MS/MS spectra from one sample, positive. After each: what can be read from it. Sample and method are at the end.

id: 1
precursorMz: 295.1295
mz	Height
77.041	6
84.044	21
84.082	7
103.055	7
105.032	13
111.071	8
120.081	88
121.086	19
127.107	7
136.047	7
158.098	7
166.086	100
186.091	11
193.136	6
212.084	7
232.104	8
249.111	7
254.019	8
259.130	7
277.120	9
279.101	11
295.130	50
Neutral losses: C5H7NO3 to 166.086. Peaks explained: 186.091 C12H12NO+, 166.086 C9H12NO2+, 120.081 C8H10N+, 84.044 C4H6NO+. [M+H]+ of C14H18N2O5; best candidate, uncertain: Glutamylphenylalanine, NC(CCC(=O)NC(Cc1ccccc1)C(=O)O)C(=O)O. Likely class: Carboxylic acids and derivatives. Confidence 0.56. Retention time: 148 s.
Possible structures for C14H18N2O5 [M+H]+ (probability): Glutamylphenylalanine, NC(CCC(=O)NC(Cc1ccccc1)C(=O)O)C(=O)O: 56%; not listed: 44%

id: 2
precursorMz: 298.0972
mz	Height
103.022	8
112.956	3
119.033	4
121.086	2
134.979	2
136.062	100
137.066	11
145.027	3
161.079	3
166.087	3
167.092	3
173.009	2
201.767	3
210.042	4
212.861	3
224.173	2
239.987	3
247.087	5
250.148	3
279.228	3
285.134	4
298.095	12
Likely formula C11H15N5O3S ([M+H]+, ion C11H16N5O3S+). A better scan would help confirm this. Confidence 0.82. Retention time: 139 s.
Possible structures for C11H15N5O3S [M+H]+ (probability): 5'-methylthioadenosine, CSCC1OC(n2cnc3c(N)ncnc32)C(O)C1O: 13%; not listed: 87%

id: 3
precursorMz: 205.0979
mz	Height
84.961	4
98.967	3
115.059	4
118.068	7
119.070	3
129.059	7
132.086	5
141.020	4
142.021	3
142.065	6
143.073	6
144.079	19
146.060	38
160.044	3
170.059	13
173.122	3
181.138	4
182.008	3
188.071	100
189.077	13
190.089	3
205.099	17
Neutral losses: NH3 to 188.071. [M+H]+ of C11H12N2O2, probably Tryptophan, NC(Cc1c[nH]c2ccccc12)C(=O)O. Likely class: Indoles and derivatives. A better scan would help confirm this. Confidence 0.84. Retention time: 137 s.
Possible structures for C11H12N2O2 [M+H]+ (probability): Tryptophan, NC(Cc1c[nH]c2ccccc12)C(=O)O: 84%; not listed: 16%

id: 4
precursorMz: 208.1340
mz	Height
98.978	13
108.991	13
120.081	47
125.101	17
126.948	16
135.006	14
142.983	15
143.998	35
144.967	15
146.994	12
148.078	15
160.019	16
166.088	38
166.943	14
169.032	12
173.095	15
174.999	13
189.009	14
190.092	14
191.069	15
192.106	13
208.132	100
Fragments with one fitting formula: 120.081 C8H10N+. Possible markers: 120.081 (phenylalanine immonium). No formula scored well. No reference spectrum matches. Retention time: 182 s.

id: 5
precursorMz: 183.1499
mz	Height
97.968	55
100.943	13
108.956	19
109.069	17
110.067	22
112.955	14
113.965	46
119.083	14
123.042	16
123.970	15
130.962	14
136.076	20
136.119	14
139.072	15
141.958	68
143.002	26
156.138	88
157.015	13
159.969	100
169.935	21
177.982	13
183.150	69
Neutral losses: HCN to 156.138. Composition C10H19N2O+; not identified further. A better scan would help confirm this. Some main peaks are unassigned, so the spectrum may be mixed. Retention time: 173 s.

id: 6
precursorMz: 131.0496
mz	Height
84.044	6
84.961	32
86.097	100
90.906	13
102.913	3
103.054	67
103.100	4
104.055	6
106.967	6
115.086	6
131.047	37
Neutral losses: CO to 103.054. Fragments with one fitting formula: 103.054 C8H7+. No formula scored well. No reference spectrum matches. Retention time: 68 s.

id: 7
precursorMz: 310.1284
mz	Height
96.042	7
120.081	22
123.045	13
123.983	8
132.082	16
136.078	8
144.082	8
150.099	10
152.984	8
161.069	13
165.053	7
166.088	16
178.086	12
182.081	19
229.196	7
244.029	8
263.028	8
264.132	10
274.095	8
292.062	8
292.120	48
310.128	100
Neutral losses: C5H8O4 to 178.086. Best ion formula, uncertain: C15H20NO6+. A better scan would help confirm this. Retention time: 100 s.

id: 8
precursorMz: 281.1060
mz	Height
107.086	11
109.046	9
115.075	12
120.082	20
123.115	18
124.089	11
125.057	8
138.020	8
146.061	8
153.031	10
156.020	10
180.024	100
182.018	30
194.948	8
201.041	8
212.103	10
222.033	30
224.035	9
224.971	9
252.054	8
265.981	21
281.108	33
Neutral losses: C3H9N to 222.033. Best ion formula, uncertain: C14H18ClN2O2+. A better scan would help confirm this. Some main peaks are unassigned, so the spectrum may be mixed. Retention time: 187 s.

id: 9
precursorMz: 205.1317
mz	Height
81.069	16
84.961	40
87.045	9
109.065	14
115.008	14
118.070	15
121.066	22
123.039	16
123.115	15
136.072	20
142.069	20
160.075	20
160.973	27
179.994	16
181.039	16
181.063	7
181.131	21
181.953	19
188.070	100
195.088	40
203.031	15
Neutral losses: C2H7N to 160.075. Fragments with one fitting formula: 109.065 C7H9O+. No formula scored well. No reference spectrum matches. Retention time: 157 s.

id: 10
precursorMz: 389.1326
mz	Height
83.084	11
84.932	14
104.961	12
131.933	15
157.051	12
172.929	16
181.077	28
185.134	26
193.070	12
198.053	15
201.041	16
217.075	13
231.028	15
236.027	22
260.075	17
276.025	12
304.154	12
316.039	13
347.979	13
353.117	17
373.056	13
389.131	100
Composition C17H22N2NaO7+; not identified further. This ion alone may not settle the call. Retention time: 131 s.

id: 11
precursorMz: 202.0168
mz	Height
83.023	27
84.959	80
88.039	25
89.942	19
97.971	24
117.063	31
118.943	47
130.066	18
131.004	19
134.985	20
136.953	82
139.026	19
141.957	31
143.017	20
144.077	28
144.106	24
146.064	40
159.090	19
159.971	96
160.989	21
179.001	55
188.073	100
Neutral losses: C3H6 to 159.971. Fragments with one fitting formula: 88.039 C3H6NO2+. No formula scored well. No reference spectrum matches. Retention time: 62 s.

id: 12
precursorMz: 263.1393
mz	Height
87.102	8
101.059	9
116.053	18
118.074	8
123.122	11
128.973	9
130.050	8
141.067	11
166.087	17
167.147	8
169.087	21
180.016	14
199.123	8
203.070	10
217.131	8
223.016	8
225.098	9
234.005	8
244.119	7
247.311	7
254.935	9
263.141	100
Neutral losses: CH2O2 + H2O to 199.123. Fragment formulas: 166.087 C9H12NO2+, 141.067 C6H9N2O2+. Best ion formula, uncertain: C14H19N2O3+. Retention time: 167 s.

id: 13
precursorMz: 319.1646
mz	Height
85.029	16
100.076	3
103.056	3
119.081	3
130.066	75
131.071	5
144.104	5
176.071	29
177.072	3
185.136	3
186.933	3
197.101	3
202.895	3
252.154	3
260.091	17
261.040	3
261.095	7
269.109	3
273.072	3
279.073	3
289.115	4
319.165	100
Neutral losses: C3H9N to 260.091. Best ion formula, uncertain: C17H23N2O4+. A better scan would help confirm this. Confidence 0.76. Retention time: 180 s.
Possible structures for C17H22N2O4 [M+H]+ (probability): C[N+](C)(C)CC(CC(=O)[O-])OC(=O)Cc1c[nH]c2ccccc12: 23%; not listed: 77%

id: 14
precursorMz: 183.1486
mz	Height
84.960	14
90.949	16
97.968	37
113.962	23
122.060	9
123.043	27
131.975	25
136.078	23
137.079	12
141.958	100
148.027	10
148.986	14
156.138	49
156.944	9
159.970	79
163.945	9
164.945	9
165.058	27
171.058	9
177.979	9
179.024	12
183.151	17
Likely inorganic or metal-containing ion. A better scan would help confirm this. Confidence 0.76. Retention time: 66 s.

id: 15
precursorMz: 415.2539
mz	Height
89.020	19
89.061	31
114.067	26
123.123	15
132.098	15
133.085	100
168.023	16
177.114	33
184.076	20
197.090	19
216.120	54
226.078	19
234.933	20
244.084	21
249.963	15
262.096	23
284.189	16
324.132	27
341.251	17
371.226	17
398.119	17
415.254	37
[M+H]+ of C18H38O10; best candidate, uncertain: Nonaethylene glycol, OCCOCCOCCOCCOCCOCCOCCOCCOCCO. Some main peaks are unassigned, so the spectrum may be mixed. Retention time: 180 s.

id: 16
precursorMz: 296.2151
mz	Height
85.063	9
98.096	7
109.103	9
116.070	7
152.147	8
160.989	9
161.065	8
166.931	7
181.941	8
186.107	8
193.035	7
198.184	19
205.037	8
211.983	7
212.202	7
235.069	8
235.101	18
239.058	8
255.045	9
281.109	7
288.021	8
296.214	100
Fragments with one fitting formula: 98.096 C6H12N+. No formula scored well. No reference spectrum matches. Retention time: 168 s.

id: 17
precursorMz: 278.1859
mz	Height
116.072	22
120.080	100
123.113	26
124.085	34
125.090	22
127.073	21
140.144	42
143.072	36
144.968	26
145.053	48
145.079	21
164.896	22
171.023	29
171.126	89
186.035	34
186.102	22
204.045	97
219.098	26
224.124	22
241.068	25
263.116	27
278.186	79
Fragments with one fitting formula: 140.144 C9H18N+, 120.080 C8H10N+. Possible markers: 120.080 (phenylalanine immonium). No formula scored well. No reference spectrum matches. Retention time: 182 s.

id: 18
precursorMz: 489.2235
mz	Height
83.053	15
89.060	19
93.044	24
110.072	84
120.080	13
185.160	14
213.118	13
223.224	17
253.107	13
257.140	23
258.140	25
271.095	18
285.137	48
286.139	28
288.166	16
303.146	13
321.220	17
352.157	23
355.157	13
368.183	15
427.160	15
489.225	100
Best ion formula, uncertain: C26H29N6O4+. A better scan would help confirm this. Confidence 0.67. Retention time: 183 s.
Possible structures for C26H28N6O4 [M+H]+ (probability): NC(Cc1cnc[nH]1)C(=O)NC(Cc1ccccc1)C(=O)NC(Cc1c[nH]c2ccccc12)C(=O)O: 23%; NC(Cc1ccccc1)C(=O)NC(Cc1cnc[nH]1)C(=O)NC(Cc1c[nH]c2ccccc12)C(=O)O: 14%; not listed: 63%

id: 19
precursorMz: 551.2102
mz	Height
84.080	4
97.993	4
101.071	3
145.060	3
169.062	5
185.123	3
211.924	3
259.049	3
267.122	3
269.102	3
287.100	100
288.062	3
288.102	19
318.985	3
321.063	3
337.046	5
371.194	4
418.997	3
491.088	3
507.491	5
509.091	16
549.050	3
[2M+Na]+ of C13H16N2O4, probably Phenylacetylglutamine, NC(=O)CCC(NC(=O)Cc1ccccc1)C(=O)O. Likely class: Carboxylic acids and derivatives. This ion alone may not settle the call. Confidence 0.79. Retention time: 156 s.

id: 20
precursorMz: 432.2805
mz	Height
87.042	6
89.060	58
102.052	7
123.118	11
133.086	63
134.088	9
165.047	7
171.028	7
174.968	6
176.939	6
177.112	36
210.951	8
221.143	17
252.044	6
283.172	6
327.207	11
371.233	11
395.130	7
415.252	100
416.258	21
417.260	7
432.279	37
Best ion formula, uncertain: C18H42NO10+. The call may need more than this one scan. Confidence 0.65. Retention time: 181 s.
Possible structures for C18H38O10 [M+NH4]+ (probability): Nonaethylene glycol, OCCOCCOCCOCCOCCOCCOCCOCCOCCO: 47%; not listed: 53%

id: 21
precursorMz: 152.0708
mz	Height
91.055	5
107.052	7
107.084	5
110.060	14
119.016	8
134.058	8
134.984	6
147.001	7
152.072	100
Neutral losses: C2H2O to 110.060. Likely formula C8H9NO2 ([M+H]+, ion C8H10NO2+). Retention time: 107 s.

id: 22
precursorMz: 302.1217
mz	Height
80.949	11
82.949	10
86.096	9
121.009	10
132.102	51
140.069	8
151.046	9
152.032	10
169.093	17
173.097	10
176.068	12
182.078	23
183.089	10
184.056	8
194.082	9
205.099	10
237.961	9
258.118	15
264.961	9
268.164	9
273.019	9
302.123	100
Neutral losses: C6H10O5 to 140.069. Fragments with one fitting formula: 132.102 C6H14NO2+, 86.096 C5H12N+. Possible markers: 86.096 (leucine or isoleucine immonium). No formula scored well. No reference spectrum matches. Retention time: 29 s.

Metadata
Organism: Homo sapiens
MS platform: maXis 4G
Preparation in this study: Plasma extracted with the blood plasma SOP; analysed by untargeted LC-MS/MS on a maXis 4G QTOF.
Material: blood plasma
Clinical group: healthy
Project: Nobel twin study blood plasma
